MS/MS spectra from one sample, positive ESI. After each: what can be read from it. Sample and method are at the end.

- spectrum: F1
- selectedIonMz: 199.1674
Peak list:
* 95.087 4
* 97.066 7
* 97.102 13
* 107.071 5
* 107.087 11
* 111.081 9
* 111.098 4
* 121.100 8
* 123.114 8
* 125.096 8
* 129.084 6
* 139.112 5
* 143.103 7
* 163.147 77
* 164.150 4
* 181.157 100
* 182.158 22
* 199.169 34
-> Neutral losses: H2O to 181.157, 2 H2O to 163.147. Likely gamma-Dodecalactone, CCCCCCCCC1CCC(=O)O1 or a close isomer (C12H22O2, [M+H]+). Class: Lactones. RT = 5.9 min.
Ranked candidates for C12H22O2 [M+H]+: 5-Dodecanolide, CCCCCCCC1CCCC(=O)O1: 30%; gamma-Dodecalactone, CCCCCCCCC1CCC(=O)O1: 9%; 7-Hexyloxepan-2-one, CCCCCCC1CCCCC(=O)O1: 9%; not listed: 52%

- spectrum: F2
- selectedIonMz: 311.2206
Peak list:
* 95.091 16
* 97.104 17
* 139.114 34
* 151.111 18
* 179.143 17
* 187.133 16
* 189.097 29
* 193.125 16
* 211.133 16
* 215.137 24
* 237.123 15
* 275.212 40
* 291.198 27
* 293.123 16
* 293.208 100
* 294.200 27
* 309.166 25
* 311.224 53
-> Best ion formula, uncertain: C18H31O4+. This scan alone may not settle the call. Much of the strong signal is not assigned to this ion. RT = 6.2 min

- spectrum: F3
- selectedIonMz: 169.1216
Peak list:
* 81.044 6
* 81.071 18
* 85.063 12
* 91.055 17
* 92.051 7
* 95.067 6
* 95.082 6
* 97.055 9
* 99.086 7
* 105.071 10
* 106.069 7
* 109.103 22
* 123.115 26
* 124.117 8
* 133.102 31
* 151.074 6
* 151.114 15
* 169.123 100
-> Neutral losses: 2 H2O to 133.102, CH2O2 to 123.115. Assigned ions: 133.102 C10H13+, 123.115 C9H15+. Likely formula C10H16O2 ([M+H]+, ion C10H17O2+). RT = 6.2 min.
Ranked candidates for C10H16O2 [M+H]+: jasmolactone, CC=CCCC1CCCC(=O)O1: 7%; UNII-X12NB2ST6R, CCC=CCCC1CCC(=O)O1: 4%; not listed: 89%

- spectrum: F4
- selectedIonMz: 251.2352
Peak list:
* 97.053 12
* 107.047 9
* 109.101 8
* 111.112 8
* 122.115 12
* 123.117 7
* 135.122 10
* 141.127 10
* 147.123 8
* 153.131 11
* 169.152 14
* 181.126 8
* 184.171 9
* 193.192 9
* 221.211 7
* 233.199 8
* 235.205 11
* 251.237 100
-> Best ion formula, uncertain: C17H31O+. This scan alone may not settle the call. RT = 6.4 min

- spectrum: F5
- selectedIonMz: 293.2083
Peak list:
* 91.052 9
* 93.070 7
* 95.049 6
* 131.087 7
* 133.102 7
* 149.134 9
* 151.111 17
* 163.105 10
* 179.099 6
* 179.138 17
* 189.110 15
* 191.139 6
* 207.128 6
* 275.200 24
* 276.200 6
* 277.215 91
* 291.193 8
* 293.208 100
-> Neutral losses: H2O to 275.200. Main product ions: 275.200 C18H27O2+, 151.111 C10H15O+, 149.134 C11H17+, 131.087 C10H11+. Best ion formula, uncertain: C18H29O3+. RT = 6.3 min

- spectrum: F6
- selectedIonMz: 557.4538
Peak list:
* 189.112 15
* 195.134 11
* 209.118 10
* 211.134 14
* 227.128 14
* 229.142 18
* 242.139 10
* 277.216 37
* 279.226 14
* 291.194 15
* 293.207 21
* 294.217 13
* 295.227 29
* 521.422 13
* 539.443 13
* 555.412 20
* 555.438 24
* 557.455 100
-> Neutral losses: H2O to 539.443. Best ion formula, uncertain: C36H61O4+. This scan alone may not settle the call. RT = 6.0 min

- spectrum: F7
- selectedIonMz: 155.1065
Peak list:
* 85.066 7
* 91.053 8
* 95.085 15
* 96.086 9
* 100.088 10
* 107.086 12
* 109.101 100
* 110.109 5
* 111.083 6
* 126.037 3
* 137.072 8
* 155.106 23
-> Neutral losses: CH2O2 to 109.101, C2H4O2 to 95.085. Likely formula C9H14O2 ([M+H]+, ion C9H15O2+). This scan alone may not settle the call. RT = 6.3 min

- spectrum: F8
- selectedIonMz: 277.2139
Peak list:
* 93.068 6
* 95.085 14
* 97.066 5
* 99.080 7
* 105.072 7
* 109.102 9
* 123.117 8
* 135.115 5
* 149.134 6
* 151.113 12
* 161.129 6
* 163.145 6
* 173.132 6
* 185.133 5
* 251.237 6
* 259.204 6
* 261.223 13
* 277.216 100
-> Neutral losses: H2O to 259.204. Best ion formula, uncertain: C18H29O2+. RT = 6.3 min

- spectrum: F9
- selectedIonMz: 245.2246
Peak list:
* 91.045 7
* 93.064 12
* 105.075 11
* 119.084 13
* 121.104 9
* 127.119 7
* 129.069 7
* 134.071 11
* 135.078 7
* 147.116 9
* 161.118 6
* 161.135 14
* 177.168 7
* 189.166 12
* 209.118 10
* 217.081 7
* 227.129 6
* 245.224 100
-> Best ion formula, uncertain: C18H29+. This scan alone may not settle the call. RT = 6.2 min

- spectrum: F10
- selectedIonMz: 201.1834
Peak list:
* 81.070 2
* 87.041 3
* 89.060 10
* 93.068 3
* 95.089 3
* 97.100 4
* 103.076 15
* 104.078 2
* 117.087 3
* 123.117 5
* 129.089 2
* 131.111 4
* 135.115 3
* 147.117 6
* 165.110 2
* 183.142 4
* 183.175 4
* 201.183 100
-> Neutral losses: H2O to 183.175. Best ion formula, uncertain: C12H25O2+. RT = 6.2 min

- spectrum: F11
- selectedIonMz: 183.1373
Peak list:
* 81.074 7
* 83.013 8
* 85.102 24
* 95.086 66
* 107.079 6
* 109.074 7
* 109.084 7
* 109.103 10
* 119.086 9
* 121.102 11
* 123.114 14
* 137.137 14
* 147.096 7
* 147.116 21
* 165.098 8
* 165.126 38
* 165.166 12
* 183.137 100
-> Neutral losses: 2 H2O to 147.116. Peaks explained: 165.126 C11H17O+, 95.086 C7H11+. Likely formula C11H18O2 ([M+H]+, ion C11H19O2+). Class: Lactones. RT = 6.3 min.
Ranked candidates for C11H18O2 [M+H]+: 6-(3-hexenyl)tetrahydro-2H-pyran-2-one, CCC=CCCC1CCCC(=O)O1: 24%; 5-(but-3-en-1-yl)-3-propyldihydrofuran-2(3H)-one, C=CCCC1CC(CCC)C(=O)O1: 11%; 5-[(E)-hept-4-enyl]oxolan-2-one, CCC=CCCCC1CCC(=O)O1: 8%; 4-Hydroxy-4-methyl-7-decenoic acid gamma-lactone, CCC=CCCC1(C)CCC(=O)O1: 5%; not listed: 52%

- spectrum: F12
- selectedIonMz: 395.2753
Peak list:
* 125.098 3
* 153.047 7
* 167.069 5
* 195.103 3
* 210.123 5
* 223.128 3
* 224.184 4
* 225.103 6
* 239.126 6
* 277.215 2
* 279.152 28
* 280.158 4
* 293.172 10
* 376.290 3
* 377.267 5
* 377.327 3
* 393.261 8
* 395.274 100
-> Neutral losses: H2O to 377.267. RT = 6.5 min

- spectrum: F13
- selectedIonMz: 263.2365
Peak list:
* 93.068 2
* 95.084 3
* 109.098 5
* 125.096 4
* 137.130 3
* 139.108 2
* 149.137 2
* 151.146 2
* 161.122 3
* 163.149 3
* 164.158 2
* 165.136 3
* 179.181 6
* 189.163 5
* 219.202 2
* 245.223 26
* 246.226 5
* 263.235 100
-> Fragment formulas: 189.163 C14H21+, 179.181 C13H23+, 163.149 C12H19+, 151.146 C11H19+, 125.096 C8H13O+, 95.084 C7H11+. Best ion formula, uncertain: C18H31O+. RT = 6.2 min

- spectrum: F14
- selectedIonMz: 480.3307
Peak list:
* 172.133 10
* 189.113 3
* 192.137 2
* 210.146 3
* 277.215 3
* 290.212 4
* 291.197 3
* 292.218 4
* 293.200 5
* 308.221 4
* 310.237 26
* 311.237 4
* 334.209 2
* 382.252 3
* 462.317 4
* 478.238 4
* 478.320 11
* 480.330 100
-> Fragment formulas: 310.237 C18H32NO3+, 172.133 C9H18NO2+. Best ion formula, uncertain: C27H46NO6+. RT = 5.9 min

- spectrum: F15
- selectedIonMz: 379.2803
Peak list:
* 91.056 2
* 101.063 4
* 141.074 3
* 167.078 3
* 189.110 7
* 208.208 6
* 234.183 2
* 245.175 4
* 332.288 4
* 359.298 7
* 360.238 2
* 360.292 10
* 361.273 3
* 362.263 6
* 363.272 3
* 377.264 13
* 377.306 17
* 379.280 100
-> Neutral losses: H2O to 361.273. RT = 6.5 min

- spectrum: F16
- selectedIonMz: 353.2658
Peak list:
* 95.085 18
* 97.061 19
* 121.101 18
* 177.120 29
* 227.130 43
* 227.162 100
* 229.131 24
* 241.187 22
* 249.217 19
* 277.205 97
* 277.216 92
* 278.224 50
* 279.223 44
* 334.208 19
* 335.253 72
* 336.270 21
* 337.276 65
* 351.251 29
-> Best ion formula, uncertain: C21H37O4+. This scan alone may not settle the call. RT = 6.4 min

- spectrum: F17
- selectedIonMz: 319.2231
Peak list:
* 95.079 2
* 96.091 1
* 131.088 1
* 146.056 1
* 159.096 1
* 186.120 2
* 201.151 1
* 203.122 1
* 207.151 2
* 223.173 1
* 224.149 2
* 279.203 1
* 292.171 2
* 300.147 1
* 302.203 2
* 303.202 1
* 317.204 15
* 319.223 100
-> Composition C18H32NaO3+; not identified further. This ion alone may not settle the call. RT = 6.3 min

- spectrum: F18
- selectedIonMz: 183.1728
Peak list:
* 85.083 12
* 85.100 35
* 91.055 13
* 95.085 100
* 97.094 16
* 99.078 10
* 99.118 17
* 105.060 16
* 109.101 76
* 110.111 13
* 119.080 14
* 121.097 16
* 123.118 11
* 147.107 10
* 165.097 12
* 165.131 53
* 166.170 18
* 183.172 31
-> Assigned ions: 109.101 C8H13+, 95.085 C7H11+, 85.100 C6H13+. Likely formula C12H22O ([M+H]+, ion C12H23O+). RT = 6.3 min.
Ranked candidates for C12H22O [M+H]+: Geosmin, CC1CCCC2(C)CCCCC12O: 39%; not listed: 61%

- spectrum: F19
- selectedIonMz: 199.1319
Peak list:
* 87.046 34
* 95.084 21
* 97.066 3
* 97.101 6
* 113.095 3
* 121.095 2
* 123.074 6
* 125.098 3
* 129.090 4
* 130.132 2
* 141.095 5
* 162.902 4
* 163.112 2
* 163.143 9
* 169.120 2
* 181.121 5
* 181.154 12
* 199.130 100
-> Neutral losses: H2O to 181.121. Small ions: 97.101 C7H13+. RT = 6.5 min

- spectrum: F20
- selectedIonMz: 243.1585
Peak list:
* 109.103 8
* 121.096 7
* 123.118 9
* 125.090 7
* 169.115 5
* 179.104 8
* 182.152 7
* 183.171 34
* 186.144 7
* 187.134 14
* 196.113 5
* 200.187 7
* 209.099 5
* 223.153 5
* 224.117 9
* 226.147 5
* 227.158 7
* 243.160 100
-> Neutral losses: HF to 223.153. Small ions: 123.118 C9H15+, 121.096 C4H13N2O2+, 109.103 C8H13+. RT = 5.9 min

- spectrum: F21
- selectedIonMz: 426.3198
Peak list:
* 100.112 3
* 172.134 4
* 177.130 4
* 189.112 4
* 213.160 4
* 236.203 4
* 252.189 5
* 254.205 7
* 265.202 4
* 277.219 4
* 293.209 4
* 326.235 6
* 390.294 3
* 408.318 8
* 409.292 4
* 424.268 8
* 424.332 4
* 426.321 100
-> Neutral losses: NH3 to 409.292. Small ions: 100.112 C6H14N+. RT = 5.9 min

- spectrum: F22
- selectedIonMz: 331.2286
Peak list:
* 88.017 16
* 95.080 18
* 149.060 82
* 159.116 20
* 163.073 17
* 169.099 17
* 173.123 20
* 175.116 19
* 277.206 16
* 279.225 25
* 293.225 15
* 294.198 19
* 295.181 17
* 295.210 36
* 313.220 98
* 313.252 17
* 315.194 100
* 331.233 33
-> Neutral losses: H2O to 313.220, 2 H2O to 295.210. Best ion formula, uncertain: C21H31O3+. This scan alone may not settle the call. RT = 5.9 min

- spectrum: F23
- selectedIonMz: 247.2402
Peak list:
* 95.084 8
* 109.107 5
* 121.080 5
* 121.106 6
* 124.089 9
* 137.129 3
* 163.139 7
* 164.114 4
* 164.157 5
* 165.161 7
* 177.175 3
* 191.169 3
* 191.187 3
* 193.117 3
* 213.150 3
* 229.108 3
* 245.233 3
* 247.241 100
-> Best ion formula, uncertain: C18H31+. This scan alone may not settle the call. RT = 6.5 min

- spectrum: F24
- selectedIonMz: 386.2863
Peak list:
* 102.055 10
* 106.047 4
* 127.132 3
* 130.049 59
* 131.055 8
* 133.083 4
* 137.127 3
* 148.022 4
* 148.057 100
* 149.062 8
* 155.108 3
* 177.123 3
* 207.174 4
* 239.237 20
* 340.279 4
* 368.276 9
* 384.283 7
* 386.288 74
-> Composition C21H40NO5+; not identified further. This scan alone may not settle the call. RT = 6.5 min

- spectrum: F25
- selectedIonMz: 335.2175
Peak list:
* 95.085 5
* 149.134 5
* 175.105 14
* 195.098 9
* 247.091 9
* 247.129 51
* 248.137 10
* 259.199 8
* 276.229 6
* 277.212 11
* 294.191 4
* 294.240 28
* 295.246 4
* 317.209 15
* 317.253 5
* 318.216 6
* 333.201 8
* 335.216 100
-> Neutral losses: H2O to 317.209. Best ion formula, uncertain: C18H32NaO4+. This ion alone may not settle the call. RT = 6.0 min

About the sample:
Sample origin: Homo sapiens
Instrument: maXis
Sample: clinical group: deceased; extract: 80% methanol; treatment: decomposition of donor body outdoors; material: skin swab; method: reverse phase C18, positive ESI, maXis II
Dataset: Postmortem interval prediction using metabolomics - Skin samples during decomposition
